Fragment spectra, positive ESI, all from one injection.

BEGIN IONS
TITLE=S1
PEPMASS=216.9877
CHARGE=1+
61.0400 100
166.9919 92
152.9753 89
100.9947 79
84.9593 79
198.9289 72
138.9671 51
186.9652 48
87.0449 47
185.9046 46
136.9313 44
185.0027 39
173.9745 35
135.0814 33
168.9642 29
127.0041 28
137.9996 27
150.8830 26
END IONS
Not annotated. It comes off at 5.8 min.

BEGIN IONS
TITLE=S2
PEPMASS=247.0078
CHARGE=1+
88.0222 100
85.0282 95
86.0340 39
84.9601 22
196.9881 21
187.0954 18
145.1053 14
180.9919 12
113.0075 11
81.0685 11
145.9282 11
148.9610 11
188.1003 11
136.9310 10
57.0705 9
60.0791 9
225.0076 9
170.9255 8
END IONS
Not annotated. It comes off at 5.8 min.

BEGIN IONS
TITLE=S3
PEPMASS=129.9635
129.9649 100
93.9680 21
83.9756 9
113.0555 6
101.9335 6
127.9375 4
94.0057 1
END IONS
Reads as inorganic or metal-containing ion. It comes off at 5.8 min.

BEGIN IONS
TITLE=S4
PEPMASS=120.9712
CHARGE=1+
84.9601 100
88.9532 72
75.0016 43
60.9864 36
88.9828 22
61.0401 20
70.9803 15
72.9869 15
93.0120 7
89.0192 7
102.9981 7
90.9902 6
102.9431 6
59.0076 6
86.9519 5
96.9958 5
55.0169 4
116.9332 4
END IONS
Reads as inorganic or metal-containing ion. It comes off at 5.9 min.

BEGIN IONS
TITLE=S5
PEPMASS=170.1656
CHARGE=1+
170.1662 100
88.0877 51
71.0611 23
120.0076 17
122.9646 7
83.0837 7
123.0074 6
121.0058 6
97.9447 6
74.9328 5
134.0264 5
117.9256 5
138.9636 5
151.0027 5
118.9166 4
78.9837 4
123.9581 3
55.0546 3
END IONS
Unassigned. It comes off at 6.2 min.

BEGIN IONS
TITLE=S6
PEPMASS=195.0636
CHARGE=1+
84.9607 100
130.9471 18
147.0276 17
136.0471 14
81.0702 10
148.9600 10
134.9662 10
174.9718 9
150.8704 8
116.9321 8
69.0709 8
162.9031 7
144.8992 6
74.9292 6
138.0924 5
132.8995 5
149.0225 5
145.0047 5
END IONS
No annotation. It comes off at 6.2 min.

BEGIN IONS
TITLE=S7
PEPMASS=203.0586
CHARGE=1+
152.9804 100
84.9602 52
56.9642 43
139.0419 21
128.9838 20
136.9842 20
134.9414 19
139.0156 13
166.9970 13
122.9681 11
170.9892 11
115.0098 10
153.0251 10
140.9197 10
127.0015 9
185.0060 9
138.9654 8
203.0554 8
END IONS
Precursor loses CH2O2 + H2O to 139.0419. It comes off at 6.4 min.

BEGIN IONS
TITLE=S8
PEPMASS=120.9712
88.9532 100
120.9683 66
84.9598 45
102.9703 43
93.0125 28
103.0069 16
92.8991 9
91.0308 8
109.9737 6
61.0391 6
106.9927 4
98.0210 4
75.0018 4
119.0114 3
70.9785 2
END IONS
Reads as inorganic or metal-containing ion. It comes off at 6.6 min.

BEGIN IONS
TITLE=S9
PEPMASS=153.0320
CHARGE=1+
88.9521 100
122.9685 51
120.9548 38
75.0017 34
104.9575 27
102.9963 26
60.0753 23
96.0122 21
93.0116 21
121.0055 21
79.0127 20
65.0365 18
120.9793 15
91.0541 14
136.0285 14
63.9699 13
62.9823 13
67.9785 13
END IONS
Precursor loses CH4O to 121.0055. It comes off at 6.6 min.

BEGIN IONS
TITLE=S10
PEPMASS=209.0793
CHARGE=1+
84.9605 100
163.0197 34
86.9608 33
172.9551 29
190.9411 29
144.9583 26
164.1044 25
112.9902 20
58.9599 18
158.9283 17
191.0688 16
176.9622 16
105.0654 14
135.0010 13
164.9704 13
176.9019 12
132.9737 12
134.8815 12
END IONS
Precursor loses H2O to 191.0688. It comes off at 6.7 min.

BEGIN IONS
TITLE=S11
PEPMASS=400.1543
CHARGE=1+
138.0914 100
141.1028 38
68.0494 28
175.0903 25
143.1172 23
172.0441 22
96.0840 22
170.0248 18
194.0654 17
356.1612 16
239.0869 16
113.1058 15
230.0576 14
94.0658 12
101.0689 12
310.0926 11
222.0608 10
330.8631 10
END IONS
Not annotated. It comes off at 6.8 min.

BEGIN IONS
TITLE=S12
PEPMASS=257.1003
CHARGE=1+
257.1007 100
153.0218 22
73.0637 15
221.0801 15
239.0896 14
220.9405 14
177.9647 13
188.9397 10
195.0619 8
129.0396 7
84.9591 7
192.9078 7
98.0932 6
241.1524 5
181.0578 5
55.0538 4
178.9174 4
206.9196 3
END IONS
Precursor loses H2O to 239.0896. It comes off at 7.3 min.

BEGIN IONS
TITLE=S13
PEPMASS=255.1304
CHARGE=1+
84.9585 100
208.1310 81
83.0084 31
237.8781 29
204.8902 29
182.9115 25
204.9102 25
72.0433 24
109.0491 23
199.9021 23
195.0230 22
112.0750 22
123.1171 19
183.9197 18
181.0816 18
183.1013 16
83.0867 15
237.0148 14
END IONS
Not annotated. It comes off at 7.4 min.

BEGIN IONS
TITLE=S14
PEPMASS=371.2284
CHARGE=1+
89.0599 100 C4H9O2+
133.0879 70
163.1086 11
125.0190 10
242.8802 7
241.0663 6
303.0220 6
253.9710 5
354.2455 4
91.0748 4 C4H11O2+
204.9540 4
110.0159 4
297.1164 4
334.8676 4
273.1123 4
284.7827 3
177.1129 3
215.9846 3
END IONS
Tentative composition C16H35O9+. Another ion of the same compound would help confirm this. It comes off at 7.5 min.

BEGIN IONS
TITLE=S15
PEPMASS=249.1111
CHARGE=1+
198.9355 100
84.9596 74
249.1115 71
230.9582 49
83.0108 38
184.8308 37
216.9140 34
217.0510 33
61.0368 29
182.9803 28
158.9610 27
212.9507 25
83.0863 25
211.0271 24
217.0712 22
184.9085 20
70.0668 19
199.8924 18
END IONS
No confident match or formula. It comes off at 7.9 min.

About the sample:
Source: Mus musculus
Acquired on: 6545 Q-TOF LC/MS
Material: bronchoalveolar lavage fluid
Extract: chloroform-methanol-water (1:3:1)
Latitude and longitude as deposited: 40.00 N, 83.02 W
Health: ARDS
Treatment: ARDS, sham treatment
Project: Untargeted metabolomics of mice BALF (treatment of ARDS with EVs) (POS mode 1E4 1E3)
